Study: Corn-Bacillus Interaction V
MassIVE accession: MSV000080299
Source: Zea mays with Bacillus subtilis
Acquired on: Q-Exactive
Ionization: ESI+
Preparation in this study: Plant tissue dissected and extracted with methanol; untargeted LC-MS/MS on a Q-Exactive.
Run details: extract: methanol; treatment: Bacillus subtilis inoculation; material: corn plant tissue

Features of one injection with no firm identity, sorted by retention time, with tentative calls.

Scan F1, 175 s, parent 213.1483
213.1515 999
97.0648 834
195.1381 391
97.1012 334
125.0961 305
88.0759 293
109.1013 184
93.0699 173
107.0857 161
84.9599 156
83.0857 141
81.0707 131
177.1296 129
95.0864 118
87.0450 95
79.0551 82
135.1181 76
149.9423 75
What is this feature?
Neutral losses: H2O to 195.1381. Low-mass fragments fit 125.0961 C8H13O+, 109.1013 C8H13+, 107.0857 C8H11+, 97.1012 C7H13+, 97.0648 C6H9O+, 93.0699 C7H9+, 83.0857 C6H11+.

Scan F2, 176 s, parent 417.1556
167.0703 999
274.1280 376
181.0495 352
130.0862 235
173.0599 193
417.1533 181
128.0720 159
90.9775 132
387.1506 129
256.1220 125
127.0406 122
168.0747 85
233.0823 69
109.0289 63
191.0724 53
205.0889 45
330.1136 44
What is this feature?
Best ion formula, uncertain: C22H25O8+. Estimated probability 0.68.
Annotated peaks: m/z 417.1533 precursor | m/z 181.0495 C9H9O4+ | m/z 173.0599 C11H9O2+ | m/z 167.0703 C9H11O3+ | m/z 109.0289 C6H5O2+

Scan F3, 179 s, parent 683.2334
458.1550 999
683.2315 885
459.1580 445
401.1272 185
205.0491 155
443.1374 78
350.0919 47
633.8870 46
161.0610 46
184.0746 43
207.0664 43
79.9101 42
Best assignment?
Ion C33H40NaO14+, likely [M+Na]+ of C33H40O14; structure open. Estimated probability 0.71.
Annotated peaks: m/z 683.2315 precursor | m/z 458.1550 C22H27NaO9+• | m/z 443.1374 C14H28NaO14+ | m/z 401.1272 C12H26NaO13+ | m/z 205.0491 C11H9O4+

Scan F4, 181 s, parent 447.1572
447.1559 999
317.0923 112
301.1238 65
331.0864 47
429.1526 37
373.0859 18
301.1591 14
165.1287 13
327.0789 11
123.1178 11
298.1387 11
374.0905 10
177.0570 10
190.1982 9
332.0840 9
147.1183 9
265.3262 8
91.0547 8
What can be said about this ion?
Best ion formula, uncertain: C20H28N2NaO6S+. This scan alone may not settle the call. Estimated probability 0.73.
Annotated peaks: m/z 447.1559 precursor | m/z 327.0789 C17H15N2O3S+ | m/z 317.0923 C14H18N2NaO3S+ | m/z 301.1238 C16H22NaO2S+ | m/z 123.1178 C9H15+ | m/z 91.0547 C7H7+

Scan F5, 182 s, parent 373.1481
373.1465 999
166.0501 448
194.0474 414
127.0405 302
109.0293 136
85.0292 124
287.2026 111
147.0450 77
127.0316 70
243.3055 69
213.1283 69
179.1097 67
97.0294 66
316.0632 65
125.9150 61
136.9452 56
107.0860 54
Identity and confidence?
Best ion formula, uncertain: C15H26NaO9+. Another ion of the same compound would help confirm this.

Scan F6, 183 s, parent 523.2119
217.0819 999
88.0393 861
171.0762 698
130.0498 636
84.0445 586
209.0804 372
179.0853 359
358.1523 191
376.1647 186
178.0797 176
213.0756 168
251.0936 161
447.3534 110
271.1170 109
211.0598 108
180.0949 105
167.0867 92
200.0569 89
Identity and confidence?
Low-mass fragments fit 171.0762 C7H11N2O3+, 130.0498 C5H8NO3+, 88.0393 C3H6NO2+, 84.0445 C4H6NO+. Commonly read as 84.0445 (glutamate or glutamine fragment), though other structures fit.

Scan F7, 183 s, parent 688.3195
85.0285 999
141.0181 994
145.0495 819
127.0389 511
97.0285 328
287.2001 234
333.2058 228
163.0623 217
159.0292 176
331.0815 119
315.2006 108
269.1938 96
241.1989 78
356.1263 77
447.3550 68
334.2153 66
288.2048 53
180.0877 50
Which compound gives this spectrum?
Best ion formula, uncertain: C32H50NO15+. Estimated probability 0.82.
Annotated peaks: m/z 334.2153 C23H28NO+ | m/z 333.2058 C20H29O4+ | m/z 331.0815 C17H15O7+ | m/z 287.2001 C19H27O2+ | m/z 163.0623 C9H9NO2+• | m/z 159.0292 C6H7O5+ | m/z 145.0495 C6H9O4+ | m/z 141.0181 C6H5O4+ | m/z 127.0389 C6H7O3+ | m/z 97.0285 C5H5O2+ | m/z 85.0285 C4H5O2+

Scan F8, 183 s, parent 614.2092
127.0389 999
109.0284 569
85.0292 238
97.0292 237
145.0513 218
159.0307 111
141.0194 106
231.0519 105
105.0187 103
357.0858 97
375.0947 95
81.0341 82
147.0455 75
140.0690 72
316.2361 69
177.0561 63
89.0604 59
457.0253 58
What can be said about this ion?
Low-mass fragments fit 127.0389 C6H7O3+, 109.0284 C6H5O2+, 105.0187 C3H5O4+, 81.0341 C5H5O+.

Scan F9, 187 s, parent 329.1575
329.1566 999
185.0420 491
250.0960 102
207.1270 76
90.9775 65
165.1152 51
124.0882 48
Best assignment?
Ion C14H26NaO7+, likely [M+Na]+ of C14H26O7; structure open. Estimated probability 0.89.
Annotated peaks: m/z 329.1566 precursor | m/z 185.0420 C6H10NaO5+

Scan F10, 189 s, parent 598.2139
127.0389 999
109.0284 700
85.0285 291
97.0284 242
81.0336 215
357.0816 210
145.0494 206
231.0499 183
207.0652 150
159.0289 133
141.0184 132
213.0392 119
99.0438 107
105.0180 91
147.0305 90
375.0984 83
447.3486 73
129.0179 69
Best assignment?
Tentative formulas, best first: C27H36NO14+ (90% of fragment height). Top candidate: [M+NH4]+ of C27H32O14. Under C27H36NO14+: assigned ions: 357.0816 C15H17O10+, 231.0499 C9H11O7+, 213.0392 C9H9O6+, 207.0652 C11H11O4+, 159.0289 C6H7O5+, 145.0494 C6H9O4+, 141.0184 C6H5O4+, 129.0179 C5H5O4+, 127.0389 C6H7O3+, 109.0284 C6H5O2+, 105.0180 C3H5O4+, 99.0438 C5H7O2+, 97.0284 C5H5O2+, 85.0285 C4H5O2+, 81.0336 C5H5O+.

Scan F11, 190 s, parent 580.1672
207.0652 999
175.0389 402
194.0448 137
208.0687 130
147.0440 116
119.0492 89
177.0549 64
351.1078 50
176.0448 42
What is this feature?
Ion C26H30NO14+, likely [M+H]+ of C26H29NO14; structure open. Estimated probability 0.75.
Annotated peaks: m/z 351.1078 C17H19O8+ | m/z 207.0652 C11H11O4+ | m/z 194.0448 C9H8NO4+ | m/z 177.0549 C10H9O3+ | m/z 175.0389 C10H7O3+ | m/z 147.0440 C9H7O2+ | m/z 119.0492 C8H7O+

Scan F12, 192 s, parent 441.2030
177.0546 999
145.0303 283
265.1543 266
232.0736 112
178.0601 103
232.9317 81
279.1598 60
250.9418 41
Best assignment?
[M+H]+ of C24H28N2O6, probably Diferuloyl putrescine, COc1cc(C=CC(=O)NCCCCNC(=O)C=Cc2ccc(O)c(OC)c2)ccc1O. Class: Cinnamic acids and derivatives. Estimated probability 0.77.
Annotated peaks: m/z 279.1598 C16H23O4+ | m/z 265.1543 C14H21N2O3+ (*NCCCCNC(=O)C=Cc1ccc(O)c(OC)c1) | m/z 232.0736 C13H12O4+• | m/z 177.0546 C10H9O3+ feruloyl acylium
Candidates for C24H28N2O6 [M+H]+, with the chance of each: Diferuloyl putrescine, COc1cc(C=CC(=O)NCCCCNC(=O)C=Cc2ccc(O)c(OC)c2)ccc1O 0.77 | something else 0.23

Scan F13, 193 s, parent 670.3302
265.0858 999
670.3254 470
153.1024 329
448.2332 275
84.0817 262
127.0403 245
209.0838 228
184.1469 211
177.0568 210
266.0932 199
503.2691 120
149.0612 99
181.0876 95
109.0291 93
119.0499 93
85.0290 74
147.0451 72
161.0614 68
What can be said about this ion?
Low-mass fragments fit 153.1024 C8H13N2O+, 85.0290 C4H5O2+.

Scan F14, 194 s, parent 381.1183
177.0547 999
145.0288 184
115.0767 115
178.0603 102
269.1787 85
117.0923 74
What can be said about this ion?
The ion is C18H21O9+. Class: Cinnamic acids and derivatives. This scan alone may not settle the call. Estimated probability 0.96.
Annotated peaks: m/z 177.0547 C10H9O3+ | m/z 145.0288 C9H5O2+
Candidates for C18H22O10 [M+H-H2O]+, with the chance of each: COc1cc(C=CC(=O)OCC2OC(O)C(O)C(OC(C)=O)C2O)ccc1O (in silico) 0.08 | COc1cc(C=CC(=O)OC2C(O)OC(CO)C(O)C2OC(C)=O)ccc1O 0.05 | something else 0.87

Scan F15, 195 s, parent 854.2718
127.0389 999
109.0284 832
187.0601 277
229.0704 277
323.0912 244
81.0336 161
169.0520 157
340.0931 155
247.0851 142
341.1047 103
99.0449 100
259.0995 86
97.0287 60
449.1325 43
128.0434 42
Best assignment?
Best ion formula, uncertain: C38H48NO21+. Estimated probability 0.51.
Annotated peaks: m/z 341.1047 C22H15NO3+• | m/z 340.0931 C19H16O6+• | m/z 323.0912 C19H15O5+ | m/z 229.0704 C10H13O6+ | m/z 187.0601 C8H11O5+ | m/z 169.0520 C11H7NO+• | m/z 127.0389 C6H7O3+ | m/z 109.0284 C6H5O2+ | m/z 99.0449 C5H7O2+ | m/z 97.0287 C5H5O2+ | m/z 81.0336 C5H5O+
